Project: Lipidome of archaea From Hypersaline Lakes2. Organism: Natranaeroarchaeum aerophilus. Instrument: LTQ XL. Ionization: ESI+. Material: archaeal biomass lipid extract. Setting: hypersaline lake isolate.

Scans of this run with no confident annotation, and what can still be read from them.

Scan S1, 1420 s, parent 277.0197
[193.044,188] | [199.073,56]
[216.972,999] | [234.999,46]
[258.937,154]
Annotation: Likely inorganic or metal-containing ion. Confidence 0.65.

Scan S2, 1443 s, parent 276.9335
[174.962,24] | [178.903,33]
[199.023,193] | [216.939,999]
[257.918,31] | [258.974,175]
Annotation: Likely inorganic or metal-containing ion. Confidence 0.65.

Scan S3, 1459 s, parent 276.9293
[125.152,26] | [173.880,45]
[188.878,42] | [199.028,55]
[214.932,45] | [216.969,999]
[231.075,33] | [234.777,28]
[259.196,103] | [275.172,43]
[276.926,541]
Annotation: Likely inorganic or metal-containing ion. Confidence 0.65.

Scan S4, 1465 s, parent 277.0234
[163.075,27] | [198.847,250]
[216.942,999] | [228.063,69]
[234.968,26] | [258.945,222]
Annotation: Likely inorganic or metal-containing ion. Confidence 0.65.

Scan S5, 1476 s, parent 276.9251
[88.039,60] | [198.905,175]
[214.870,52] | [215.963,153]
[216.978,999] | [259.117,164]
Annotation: Likely inorganic or metal-containing ion. Confidence 0.65.

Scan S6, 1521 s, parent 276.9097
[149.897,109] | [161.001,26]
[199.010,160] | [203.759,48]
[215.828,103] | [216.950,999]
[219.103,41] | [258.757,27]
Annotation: Likely inorganic or metal-containing ion. Confidence 0.65.

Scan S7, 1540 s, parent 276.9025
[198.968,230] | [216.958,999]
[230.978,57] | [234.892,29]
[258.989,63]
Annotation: Likely inorganic or metal-containing ion. Confidence 0.65.

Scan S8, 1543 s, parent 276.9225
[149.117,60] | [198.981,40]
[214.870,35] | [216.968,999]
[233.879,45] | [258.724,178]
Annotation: Likely inorganic or metal-containing ion. Confidence 0.65.

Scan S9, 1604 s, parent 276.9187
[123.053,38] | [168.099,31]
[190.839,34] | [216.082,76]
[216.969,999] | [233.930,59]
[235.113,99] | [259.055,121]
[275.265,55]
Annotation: Best ion formula, uncertain: C8H5Cl3NaO3+. Much of the strong signal is not assigned to this ion.

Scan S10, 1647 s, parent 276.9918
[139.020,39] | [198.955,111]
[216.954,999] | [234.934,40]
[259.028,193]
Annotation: Likely inorganic or metal-containing ion. Confidence 0.65.

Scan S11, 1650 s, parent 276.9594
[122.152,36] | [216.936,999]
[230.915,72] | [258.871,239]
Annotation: Likely inorganic or metal-containing ion. Confidence 0.65.

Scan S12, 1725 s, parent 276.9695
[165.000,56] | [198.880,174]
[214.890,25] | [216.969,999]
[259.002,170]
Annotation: Likely inorganic or metal-containing ion. Confidence 0.65.

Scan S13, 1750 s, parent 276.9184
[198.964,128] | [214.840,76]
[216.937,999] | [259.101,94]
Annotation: Likely inorganic or metal-containing ion. Confidence 0.65.

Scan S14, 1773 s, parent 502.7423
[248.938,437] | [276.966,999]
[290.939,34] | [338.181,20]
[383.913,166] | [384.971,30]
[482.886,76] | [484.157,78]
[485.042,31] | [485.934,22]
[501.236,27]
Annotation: Likely inorganic or metal-containing ion. Confidence 0.65.

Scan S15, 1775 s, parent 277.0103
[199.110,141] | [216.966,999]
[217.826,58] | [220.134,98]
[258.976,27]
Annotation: Likely inorganic or metal-containing ion. Confidence 0.65.

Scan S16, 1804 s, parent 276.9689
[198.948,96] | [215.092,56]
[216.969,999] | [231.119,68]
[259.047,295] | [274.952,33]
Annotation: Likely inorganic or metal-containing ion. Confidence 0.65.

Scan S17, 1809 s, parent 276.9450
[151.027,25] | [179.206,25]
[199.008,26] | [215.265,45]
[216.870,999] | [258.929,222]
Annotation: Likely inorganic or metal-containing ion. Confidence 0.65.

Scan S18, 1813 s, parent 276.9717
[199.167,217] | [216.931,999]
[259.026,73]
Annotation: Likely inorganic or metal-containing ion. Confidence 0.65.

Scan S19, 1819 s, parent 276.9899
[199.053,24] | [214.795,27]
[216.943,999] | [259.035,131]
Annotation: Likely inorganic or metal-containing ion. Confidence 0.65.

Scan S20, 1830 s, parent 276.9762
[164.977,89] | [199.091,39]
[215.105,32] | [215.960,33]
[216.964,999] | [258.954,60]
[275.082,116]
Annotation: Likely inorganic or metal-containing ion. Confidence 0.65.

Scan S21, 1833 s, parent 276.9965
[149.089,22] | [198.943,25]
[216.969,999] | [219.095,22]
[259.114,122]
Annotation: Likely inorganic or metal-containing ion. Confidence 0.65.

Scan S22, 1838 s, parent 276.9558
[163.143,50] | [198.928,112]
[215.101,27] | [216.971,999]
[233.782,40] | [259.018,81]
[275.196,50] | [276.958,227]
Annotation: Likely inorganic or metal-containing ion. Confidence 0.65.

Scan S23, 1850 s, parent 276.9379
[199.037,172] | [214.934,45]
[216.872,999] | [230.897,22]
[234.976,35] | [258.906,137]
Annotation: Likely inorganic or metal-containing ion. Confidence 0.65.

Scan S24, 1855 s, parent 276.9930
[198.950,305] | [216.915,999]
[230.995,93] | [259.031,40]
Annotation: Likely inorganic or metal-containing ion. Confidence 0.65.

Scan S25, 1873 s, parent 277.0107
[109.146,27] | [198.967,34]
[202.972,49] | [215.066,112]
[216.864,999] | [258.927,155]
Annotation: Likely inorganic or metal-containing ion. Confidence 0.65.

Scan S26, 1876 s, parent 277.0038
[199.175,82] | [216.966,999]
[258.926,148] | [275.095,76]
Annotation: Likely inorganic or metal-containing ion. Confidence 0.65.

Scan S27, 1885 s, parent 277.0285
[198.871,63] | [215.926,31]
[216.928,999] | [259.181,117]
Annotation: Likely inorganic or metal-containing ion. Confidence 0.65.

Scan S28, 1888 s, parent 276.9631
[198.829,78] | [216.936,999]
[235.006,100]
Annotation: Likely inorganic or metal-containing ion. Confidence 0.65.

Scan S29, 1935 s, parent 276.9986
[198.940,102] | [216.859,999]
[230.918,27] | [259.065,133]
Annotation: Likely inorganic or metal-containing ion. Confidence 0.65.
